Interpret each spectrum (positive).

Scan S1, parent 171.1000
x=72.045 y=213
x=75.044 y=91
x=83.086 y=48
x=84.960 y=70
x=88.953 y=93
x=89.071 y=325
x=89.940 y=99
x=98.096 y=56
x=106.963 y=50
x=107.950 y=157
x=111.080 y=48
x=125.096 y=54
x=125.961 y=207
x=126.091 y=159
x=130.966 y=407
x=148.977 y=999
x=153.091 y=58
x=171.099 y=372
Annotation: Best ion formula, uncertain: C7H16NaO3+. This ion alone may not settle the call. Much of the strong signal is not assigned to this ion. Observed at 78 s.

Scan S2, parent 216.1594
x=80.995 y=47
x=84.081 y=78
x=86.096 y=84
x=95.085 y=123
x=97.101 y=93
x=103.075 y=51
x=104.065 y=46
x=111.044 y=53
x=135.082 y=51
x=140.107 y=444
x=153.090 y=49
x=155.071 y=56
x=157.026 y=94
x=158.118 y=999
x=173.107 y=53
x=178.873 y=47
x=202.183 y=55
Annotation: [M+H]+ of C11H21NO3; best candidate, uncertain: CC(=O)CC(C)NCCCCCC(=O)O. Observed at 80 s.
Ranked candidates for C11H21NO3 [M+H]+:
- CC(=O)CC(C)NCCCCCC(=O)O 0.52
- not listed 0.48
Fragment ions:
- 84.081 = C5H10N+
- 86.096 = C5H12N+
- 95.085 = C7H11+
- 97.101 = C7H13+
- 103.075 = C5H11O2+
- 111.044 = C6H7O2+
- 140.107 = C8H14NO+ loss of C3H8O2
- 158.118 = C8H16NO2+ loss of C3H6O

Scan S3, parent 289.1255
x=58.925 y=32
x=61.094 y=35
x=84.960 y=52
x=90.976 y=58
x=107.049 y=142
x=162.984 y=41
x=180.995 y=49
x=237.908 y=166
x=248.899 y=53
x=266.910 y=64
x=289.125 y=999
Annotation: Best ion formula, uncertain: C11H22NaO7+. This ion alone may not settle the call. Observed at 79 s.

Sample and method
Source: Homo sapiens
MS platform: Q Exactive
Study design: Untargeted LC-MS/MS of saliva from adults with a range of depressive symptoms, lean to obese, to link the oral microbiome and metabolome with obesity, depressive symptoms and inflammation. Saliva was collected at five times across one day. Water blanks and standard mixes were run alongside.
Run details: time: waking; extract: 80% methanol; material: saliva
Project: SEED - Saliva Dataset
